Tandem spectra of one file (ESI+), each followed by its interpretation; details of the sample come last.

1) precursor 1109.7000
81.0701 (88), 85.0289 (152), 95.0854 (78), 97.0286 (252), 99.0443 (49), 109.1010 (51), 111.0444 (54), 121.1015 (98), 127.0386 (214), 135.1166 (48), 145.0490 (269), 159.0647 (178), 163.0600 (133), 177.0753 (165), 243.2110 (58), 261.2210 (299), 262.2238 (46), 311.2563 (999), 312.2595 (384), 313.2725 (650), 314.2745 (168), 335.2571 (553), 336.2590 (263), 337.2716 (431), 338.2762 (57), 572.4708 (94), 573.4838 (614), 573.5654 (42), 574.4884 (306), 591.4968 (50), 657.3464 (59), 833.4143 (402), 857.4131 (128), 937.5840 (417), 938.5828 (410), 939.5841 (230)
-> Fragments with one fitting formula: 121.1015 C9H13+, 111.0444 C6H7O2+, 109.1010 C8H13+, 97.0286 C5H5O2+, 95.0854 C7H11+, 85.0289 C4H5O2+, 81.0701 C6H9+. Eluted at 15.7 min.

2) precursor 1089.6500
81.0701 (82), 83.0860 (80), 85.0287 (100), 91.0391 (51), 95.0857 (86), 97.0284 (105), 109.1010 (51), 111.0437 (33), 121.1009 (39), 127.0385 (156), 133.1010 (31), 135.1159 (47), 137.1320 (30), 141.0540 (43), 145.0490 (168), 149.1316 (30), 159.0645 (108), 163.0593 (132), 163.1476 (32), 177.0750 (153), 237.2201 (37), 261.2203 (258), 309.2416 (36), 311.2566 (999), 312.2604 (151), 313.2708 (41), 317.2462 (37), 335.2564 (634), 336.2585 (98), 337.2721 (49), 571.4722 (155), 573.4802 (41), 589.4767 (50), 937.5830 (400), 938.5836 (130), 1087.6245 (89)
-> Fragments with one fitting formula: 109.1010 C8H13+, 95.0857 C7H11+, 91.0391 C3H7O3+, 85.0287 C4H5O2+, 83.0860 C6H11+, 81.0701 C6H9+. Eluted at 15.8 min.

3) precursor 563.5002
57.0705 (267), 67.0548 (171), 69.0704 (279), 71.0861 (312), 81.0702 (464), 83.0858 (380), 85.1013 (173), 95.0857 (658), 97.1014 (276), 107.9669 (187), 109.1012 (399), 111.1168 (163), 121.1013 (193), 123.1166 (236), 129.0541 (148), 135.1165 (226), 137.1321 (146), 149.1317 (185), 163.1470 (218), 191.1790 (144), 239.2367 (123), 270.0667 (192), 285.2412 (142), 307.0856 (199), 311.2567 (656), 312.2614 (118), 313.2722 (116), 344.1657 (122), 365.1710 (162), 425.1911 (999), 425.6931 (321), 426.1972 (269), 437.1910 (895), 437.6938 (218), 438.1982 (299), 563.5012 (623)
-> Fragments with one fitting formula: 137.1321 C10H17+, 135.1165 C10H15+, 123.1166 C9H15+, 121.1013 C9H13+, 111.1168 C8H15+, 109.1012 C8H13+, 97.1014 C7H13+, 95.0857 C7H11+, 85.1013 C6H13+, 83.0858 C6H11+, 81.0702 C6H9+, 71.0861 C5H11+, 69.0704 C5H9+, 67.0548 C5H7+, 57.0705 C4H9+. Eluted at 16.0 min.

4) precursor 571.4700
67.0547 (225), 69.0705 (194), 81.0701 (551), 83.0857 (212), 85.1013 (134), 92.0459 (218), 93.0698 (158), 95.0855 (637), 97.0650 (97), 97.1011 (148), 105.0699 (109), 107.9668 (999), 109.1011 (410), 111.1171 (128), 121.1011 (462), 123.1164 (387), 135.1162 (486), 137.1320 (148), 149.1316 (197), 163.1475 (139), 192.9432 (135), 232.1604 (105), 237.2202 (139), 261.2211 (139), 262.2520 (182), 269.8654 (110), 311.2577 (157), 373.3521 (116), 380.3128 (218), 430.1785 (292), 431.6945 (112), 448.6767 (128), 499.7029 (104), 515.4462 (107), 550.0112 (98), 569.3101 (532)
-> Fragments with one fitting formula: 121.1011 C9H13+, 111.1171 C8H15+, 109.1011 C8H13+, 105.0699 C8H9+, 97.1011 C7H13+, 97.0650 C6H9O+, 95.0855 C7H11+, 93.0698 C7H9+, 85.1013 C6H13+, 83.0857 C6H11+, 81.0701 C6H9+, 69.0705 C5H9+, 67.0547 C5H7+. Eluted at 16.0 min.

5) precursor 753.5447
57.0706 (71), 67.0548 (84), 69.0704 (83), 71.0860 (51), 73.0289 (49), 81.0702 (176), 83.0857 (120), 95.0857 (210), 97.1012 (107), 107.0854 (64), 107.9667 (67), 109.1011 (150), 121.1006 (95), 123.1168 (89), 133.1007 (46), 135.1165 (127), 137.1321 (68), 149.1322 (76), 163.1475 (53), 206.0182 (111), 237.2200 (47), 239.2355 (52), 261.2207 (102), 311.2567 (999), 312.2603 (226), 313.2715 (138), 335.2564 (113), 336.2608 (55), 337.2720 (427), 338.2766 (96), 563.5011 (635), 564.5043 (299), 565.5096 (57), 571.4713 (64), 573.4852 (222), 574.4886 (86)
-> Fragments with one fitting formula: 149.1322 C11H17+, 137.1321 C10H17+, 135.1165 C10H15+, 123.1168 C9H15+, 109.1011 C8H13+, 107.0854 C8H11+, 97.1012 C7H13+, 95.0857 C7H11+, 83.0857 C6H11+, 81.0702 C6H9+, 71.0860 C5H11+, 69.0704 C5H9+, 67.0548 C5H7+, 57.0706 C4H9+. Eluted at 16.0 min.

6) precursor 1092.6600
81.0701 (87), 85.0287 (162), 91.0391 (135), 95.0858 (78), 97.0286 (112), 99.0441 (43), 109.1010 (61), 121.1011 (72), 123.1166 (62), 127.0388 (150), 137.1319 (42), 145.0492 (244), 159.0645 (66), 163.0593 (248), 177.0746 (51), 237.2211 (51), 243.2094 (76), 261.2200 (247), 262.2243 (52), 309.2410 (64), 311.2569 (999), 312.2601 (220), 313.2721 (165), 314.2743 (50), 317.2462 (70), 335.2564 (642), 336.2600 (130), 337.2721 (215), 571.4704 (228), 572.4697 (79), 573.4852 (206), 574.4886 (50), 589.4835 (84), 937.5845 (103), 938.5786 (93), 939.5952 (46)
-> Fragments with one fitting formula: 123.1166 C9H15+, 121.1011 C9H13+, 109.1010 C8H13+, 97.0286 C5H5O2+, 95.0858 C7H11+, 91.0391 C3H7O3+, 85.0287 C4H5O2+, 81.0701 C6H9+. Eluted at 16.3 min.

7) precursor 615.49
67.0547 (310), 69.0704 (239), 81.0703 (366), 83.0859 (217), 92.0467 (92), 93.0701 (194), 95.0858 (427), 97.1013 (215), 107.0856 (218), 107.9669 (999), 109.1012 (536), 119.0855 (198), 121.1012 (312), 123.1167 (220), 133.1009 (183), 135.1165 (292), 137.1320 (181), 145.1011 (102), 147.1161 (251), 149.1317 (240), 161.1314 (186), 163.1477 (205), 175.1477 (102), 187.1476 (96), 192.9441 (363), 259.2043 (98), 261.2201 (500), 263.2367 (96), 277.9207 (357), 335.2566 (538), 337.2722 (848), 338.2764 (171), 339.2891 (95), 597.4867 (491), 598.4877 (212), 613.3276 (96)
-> Fragments with one fitting formula: 145.1011 C11H13+, 135.1165 C10H15+, 133.1009 C10H13+, 123.1167 C9H15+, 121.1012 C9H13+, 119.0855 C9H11+, 109.1012 C8H13+, 107.0856 C8H11+, 97.1013 C7H13+, 95.0858 C7H11+, 93.0701 C7H9+, 83.0859 C6H11+, 81.0703 C6H9+, 69.0704 C5H9+, 67.0547 C5H7+. Eluted at 16.3 min.

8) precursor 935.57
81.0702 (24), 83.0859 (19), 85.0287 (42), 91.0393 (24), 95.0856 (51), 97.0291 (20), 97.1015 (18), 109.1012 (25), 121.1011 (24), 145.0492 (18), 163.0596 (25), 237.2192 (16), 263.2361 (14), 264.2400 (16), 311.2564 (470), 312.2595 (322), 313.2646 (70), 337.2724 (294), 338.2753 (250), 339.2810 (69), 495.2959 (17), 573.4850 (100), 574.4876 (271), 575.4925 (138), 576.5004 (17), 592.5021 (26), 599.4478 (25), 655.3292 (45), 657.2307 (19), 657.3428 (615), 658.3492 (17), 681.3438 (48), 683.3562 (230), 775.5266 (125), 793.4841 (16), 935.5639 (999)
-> Fragments with one fitting formula: 95.0856 C7H11+, 85.0287 C4H5O2+. Eluted at 16.4 min.

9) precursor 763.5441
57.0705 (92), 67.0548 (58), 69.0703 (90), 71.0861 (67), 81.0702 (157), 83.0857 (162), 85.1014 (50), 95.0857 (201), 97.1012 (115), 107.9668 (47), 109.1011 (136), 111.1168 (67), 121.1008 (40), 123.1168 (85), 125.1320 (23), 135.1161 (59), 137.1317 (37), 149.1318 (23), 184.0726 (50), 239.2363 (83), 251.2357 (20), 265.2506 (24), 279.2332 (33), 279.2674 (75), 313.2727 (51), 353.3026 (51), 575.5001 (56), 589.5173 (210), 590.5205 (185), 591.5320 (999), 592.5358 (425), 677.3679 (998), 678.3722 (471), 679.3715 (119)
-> Fragments with one fitting formula: 123.1168 C9H15+, 111.1168 C8H15+, 109.1011 C8H13+, 97.1012 C7H13+, 95.0857 C7H11+, 85.1014 C6H13+, 83.0857 C6H11+, 81.0702 C6H9+, 71.0861 C5H11+, 69.0703 C5H9+, 67.0548 C5H7+, 57.0705 C4H9+. Eluted at 16.5 min.

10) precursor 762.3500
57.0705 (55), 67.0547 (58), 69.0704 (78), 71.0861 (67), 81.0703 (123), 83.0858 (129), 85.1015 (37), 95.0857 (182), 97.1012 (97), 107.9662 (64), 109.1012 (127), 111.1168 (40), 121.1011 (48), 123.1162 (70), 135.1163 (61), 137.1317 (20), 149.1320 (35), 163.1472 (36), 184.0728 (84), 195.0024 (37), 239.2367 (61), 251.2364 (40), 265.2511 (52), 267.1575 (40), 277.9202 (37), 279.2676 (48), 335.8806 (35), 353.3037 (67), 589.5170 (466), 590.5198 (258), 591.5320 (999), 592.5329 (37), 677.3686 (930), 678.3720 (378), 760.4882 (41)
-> Fragments with one fitting formula: 109.1012 C8H13+, 97.1012 C7H13+, 95.0857 C7H11+, 83.0858 C6H11+, 81.0703 C6H9+, 71.0861 C5H11+, 69.0704 C5H9+, 67.0547 C5H7+, 57.0705 C4H9+. Eluted at 16.5 min.

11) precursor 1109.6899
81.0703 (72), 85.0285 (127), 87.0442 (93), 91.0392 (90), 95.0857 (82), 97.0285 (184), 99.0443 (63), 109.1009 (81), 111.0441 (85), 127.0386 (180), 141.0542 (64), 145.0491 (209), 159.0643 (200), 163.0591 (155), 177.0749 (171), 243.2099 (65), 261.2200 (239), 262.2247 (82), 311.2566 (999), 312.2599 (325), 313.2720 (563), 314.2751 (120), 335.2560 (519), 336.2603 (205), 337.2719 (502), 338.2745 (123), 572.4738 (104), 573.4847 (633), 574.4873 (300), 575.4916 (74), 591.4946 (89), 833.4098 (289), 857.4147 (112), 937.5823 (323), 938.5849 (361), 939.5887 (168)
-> Fragments with one fitting formula: 109.1009 C8H13+, 99.0443 C5H7O2+, 97.0285 C5H5O2+, 95.0857 C7H11+, 91.0392 C3H7O3+, 87.0442 C4H7O2+, 85.0285 C4H5O2+, 81.0703 C6H9+. Eluted at 16.7 min.

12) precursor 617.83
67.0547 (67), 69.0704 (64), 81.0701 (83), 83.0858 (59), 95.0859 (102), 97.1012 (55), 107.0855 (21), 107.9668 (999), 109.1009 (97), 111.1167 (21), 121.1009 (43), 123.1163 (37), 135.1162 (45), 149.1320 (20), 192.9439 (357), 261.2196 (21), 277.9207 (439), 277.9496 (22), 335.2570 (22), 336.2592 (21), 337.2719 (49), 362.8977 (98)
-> Likely inorganic or metal-containing ion. Eluted at 16.8 min.

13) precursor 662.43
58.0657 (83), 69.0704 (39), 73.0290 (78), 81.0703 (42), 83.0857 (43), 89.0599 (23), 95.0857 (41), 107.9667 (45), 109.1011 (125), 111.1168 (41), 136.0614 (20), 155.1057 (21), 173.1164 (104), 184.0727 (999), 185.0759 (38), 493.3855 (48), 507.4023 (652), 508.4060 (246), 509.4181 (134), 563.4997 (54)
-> Fragments with one fitting formula: 109.1011 C8H13+, 73.0290 C3H5O2+, 58.0657 C3H8N+. Eluted at 16.9 min.

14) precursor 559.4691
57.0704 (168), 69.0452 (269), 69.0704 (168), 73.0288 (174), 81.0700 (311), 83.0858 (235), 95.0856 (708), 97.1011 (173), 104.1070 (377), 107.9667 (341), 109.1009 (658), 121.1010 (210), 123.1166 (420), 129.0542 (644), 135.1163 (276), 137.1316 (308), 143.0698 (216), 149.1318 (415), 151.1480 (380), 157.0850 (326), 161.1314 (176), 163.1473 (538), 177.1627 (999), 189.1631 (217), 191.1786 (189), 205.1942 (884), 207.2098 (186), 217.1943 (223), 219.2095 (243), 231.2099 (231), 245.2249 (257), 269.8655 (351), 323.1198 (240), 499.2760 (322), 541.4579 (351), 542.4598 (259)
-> Fragments with one fitting formula: 151.1480 C11H19+, 123.1166 C9H15+, 121.1010 C9H13+, 109.1009 C8H13+, 104.1070 C5H14NO+, 97.1011 C7H13+, 95.0856 C7H11+, 83.0858 C6H11+, 81.0700 C6H9+, 73.0288 C3H5O2+, 69.0704 C5H9+, 69.0452 C3H5N2+, 57.0704 C4H9+. Often a marker: 104.1070 (choline); isomers are possible. Eluted at 17.0 min.

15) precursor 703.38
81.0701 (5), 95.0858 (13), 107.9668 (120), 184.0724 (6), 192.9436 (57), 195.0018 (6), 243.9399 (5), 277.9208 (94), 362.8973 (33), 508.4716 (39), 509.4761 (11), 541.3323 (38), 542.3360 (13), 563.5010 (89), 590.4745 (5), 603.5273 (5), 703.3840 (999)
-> Fragments with one fitting formula: 95.0858 C7H11+. Eluted at 17.0 min.

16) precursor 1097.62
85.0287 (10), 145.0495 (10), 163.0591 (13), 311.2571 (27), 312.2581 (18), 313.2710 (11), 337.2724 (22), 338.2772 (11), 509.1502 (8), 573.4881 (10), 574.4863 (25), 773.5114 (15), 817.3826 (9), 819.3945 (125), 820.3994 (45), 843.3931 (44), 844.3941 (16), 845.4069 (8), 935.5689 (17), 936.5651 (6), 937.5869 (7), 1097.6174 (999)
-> Fragments with one fitting formula: 85.0287 C4H5O2+. Eluted at 17.1 min.

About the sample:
Source: Nostoc punctiforme
Mass spectrometer: Q Exactive
Preparation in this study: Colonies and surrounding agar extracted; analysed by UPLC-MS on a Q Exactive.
Genotype: wild type
Extract: agar surrounding colonies
Strain: ATCC 29133 (PCC 73102)
Data set: Nostoc punctiforme ATCC 29133
Accession: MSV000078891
